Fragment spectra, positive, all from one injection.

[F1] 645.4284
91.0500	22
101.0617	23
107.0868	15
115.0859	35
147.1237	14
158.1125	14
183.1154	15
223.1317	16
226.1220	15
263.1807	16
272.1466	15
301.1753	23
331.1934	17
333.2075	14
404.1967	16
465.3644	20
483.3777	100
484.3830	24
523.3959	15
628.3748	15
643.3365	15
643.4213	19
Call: Mass differences fit C6H10O5 to 483.3777, C6H12O6 to 465.3644. Fragments with one fitting formula: 147.1237 C5H15N4O+, 115.0859 C5H11N2O+. It comes off at 366 s.

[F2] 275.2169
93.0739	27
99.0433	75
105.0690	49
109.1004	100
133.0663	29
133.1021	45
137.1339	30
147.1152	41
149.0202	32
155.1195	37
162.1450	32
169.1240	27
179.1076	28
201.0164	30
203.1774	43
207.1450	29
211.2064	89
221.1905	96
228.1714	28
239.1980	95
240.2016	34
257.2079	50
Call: No confident match or formula. It comes off at 313 s.

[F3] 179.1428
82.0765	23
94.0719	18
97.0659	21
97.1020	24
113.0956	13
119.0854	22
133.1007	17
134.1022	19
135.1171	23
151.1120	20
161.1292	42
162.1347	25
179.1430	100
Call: Composition C12H19O+; not identified further. Confidence 0.94. It comes off at 382 s.
Annotated peaks: 97.0659 C6H9O+; 97.1020 C7H13+; 113.0956 C7H13O+; 119.0854 C9H11+; 133.1007 C10H13+; 135.1171 C10H15+; 151.1120 C10H15O+; 179.1430 C12H19O+ precursor

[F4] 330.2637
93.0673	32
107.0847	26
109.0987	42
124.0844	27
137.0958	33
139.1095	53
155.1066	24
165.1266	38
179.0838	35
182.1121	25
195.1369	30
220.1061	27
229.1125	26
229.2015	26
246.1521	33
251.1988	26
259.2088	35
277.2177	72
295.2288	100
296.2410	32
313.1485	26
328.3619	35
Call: Ion formula probably C18H36NO4+. Much of the strong signal is not assigned to this ion. It comes off at 337 s.

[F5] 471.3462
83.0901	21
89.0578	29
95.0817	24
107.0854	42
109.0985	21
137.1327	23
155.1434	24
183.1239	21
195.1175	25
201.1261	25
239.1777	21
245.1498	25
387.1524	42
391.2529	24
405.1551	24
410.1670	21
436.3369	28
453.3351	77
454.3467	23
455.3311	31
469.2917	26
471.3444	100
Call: Ion formula probably C30H47O4+. It comes off at 352 s.

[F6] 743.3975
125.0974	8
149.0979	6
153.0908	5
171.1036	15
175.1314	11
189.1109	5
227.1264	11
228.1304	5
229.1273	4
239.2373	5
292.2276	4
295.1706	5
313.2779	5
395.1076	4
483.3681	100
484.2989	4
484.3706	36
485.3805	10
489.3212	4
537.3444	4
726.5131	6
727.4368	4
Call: A weak lead: PI 25:1;O2, C34H63O15P, [M+H]+. Confidence 0.62. It comes off at 387 s.
Annotated peaks: 153.0908 C9H13O2+; 189.1109 C9H17O4+; 227.1264 C12H19O4+; 239.2373 C16H31O+; 295.1706 C20H23O2+; 483.3681 C28H51O6+; 485.3805 C28H53O6+; 489.3212 C22H50O9P+

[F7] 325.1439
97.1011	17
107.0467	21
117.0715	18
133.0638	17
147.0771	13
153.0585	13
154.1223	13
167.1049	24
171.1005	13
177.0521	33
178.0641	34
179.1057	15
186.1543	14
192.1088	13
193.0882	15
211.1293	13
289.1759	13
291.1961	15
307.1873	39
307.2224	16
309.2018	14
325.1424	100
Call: Ion formula probably C20H21O4+. Much of the strong signal is not assigned to this ion. It comes off at 288 s.

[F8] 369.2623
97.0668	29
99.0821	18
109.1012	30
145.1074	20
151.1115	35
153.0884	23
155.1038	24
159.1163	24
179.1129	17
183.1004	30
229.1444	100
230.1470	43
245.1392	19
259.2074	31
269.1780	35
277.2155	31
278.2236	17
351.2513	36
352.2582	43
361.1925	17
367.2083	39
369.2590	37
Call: Composition C21H37O5+; not identified further. A better scan would help confirm this. It comes off at 313 s.

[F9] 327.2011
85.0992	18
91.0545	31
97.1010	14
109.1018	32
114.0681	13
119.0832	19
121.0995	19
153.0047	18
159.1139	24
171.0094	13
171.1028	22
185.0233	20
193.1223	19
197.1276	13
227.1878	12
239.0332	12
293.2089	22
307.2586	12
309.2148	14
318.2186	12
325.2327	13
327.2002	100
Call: Ion formula probably C18H31O3S+. A better scan would help confirm this. It comes off at 355 s.

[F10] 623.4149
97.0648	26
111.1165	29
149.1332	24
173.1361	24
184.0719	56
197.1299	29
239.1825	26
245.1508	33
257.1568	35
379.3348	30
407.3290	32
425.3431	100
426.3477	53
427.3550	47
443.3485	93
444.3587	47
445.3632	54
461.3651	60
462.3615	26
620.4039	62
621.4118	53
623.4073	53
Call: Mass differences fit C6H12O6 to 443.3485. Fragments with one fitting formula: 149.1332 C11H17+, 111.1165 C8H15+. It comes off at 393 s.

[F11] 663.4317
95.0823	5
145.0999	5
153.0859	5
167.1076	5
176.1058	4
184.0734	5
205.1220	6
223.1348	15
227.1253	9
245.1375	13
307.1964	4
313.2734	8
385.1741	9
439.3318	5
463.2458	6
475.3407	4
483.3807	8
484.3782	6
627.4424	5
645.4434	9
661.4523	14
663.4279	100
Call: Fragments with one fitting formula: 167.1076 C10H15O2+. It comes off at 394 s.

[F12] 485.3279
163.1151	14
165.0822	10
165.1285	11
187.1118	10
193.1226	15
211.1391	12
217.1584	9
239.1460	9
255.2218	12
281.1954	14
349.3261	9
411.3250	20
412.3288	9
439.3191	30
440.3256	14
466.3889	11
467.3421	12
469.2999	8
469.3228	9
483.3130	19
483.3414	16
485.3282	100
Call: Ion C30H45O5+, likely [M+H]+ of C30H44O5; structure open. It comes off at 424 s.

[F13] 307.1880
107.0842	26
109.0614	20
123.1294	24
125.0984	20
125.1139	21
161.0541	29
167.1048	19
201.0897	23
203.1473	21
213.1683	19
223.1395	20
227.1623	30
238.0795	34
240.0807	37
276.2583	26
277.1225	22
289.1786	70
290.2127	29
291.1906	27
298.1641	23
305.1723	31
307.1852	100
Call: No annotation. It comes off at 319 s.

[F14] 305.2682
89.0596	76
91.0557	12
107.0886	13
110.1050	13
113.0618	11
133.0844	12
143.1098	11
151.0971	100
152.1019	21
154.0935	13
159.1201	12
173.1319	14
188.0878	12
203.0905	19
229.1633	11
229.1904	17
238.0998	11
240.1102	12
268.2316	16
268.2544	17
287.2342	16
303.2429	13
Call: Ion C17H37O4+, likely [M+H]+ of C17H36O4; structure open. Much of the strong signal is not assigned to this ion. It comes off at 392 s.

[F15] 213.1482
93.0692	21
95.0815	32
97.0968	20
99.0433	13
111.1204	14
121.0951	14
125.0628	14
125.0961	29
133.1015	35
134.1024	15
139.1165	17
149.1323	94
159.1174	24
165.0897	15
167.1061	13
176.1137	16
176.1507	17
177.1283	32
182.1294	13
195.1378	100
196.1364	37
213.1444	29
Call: Composition C12H21O3+; not identified further. It comes off at 339 s.

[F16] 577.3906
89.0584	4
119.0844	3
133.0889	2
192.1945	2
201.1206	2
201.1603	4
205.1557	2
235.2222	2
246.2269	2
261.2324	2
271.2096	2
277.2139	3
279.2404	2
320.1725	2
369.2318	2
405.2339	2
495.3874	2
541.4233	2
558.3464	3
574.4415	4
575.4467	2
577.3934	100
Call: Ion formula probably C28H58NaO10+. This ion alone may not settle the call. It comes off at 379 s.

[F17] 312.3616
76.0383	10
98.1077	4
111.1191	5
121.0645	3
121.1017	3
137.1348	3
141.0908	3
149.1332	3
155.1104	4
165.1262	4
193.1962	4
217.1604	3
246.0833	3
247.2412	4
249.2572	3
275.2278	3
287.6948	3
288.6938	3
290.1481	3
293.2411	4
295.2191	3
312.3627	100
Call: Fragments with one fitting formula: 76.0383 C2H6NO2+. It comes off at 425 s.

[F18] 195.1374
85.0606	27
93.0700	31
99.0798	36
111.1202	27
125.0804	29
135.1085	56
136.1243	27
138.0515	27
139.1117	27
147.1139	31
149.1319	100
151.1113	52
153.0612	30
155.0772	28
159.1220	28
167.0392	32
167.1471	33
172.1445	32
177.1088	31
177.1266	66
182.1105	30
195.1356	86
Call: Mass differences fit H2O to 177.1266, CH2O2 to 149.1319. Fragments with one fitting formula: 149.1319 C11H17+, 93.0700 C7H9+. It comes off at 285 s.

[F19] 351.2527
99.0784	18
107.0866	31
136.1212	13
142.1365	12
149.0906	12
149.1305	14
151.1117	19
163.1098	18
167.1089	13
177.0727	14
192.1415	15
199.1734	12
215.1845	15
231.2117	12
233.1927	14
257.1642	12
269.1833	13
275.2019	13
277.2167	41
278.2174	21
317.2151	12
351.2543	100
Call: Ion formula probably C21H35O4+. Much of the strong signal is not assigned to this ion. It comes off at 361 s.

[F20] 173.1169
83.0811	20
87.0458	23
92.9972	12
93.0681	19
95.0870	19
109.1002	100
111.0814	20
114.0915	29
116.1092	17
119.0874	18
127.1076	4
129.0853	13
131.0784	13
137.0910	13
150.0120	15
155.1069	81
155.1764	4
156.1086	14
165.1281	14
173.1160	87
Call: Ion C9H17O3+, likely [M+H]+ of C9H16O3; structure open. It comes off at 339 s.

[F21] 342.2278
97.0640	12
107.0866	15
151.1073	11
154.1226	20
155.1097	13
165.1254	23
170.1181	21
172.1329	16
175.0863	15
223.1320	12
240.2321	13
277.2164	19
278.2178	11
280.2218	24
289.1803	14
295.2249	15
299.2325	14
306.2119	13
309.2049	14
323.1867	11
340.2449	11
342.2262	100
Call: Ion formula probably C18H32NO5+. It comes off at 292 s.

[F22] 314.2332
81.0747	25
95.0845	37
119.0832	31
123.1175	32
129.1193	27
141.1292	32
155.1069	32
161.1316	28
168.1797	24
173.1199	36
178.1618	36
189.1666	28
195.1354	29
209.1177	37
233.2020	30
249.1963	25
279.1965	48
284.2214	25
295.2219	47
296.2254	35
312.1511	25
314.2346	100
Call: Ion formula probably C17H32NO4+. It comes off at 308 s.

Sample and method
Listed for the study as a whole: Homo sapiens, environmental samples
Mass spectrometer: maXis
Study design: Untargeted MS/MS of swabs from human skin (hand) and from surfaces in their homes (walls and floors of living room, bedroom, kitchen, bathroom) in Amazon cities. The design allows comparing body skin with house surfaces and surfaces between rooms and cities.
Preparation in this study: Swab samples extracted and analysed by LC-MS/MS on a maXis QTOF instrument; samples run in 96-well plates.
Material: house floor surface
Dataset: Amazon skin and environmental samples
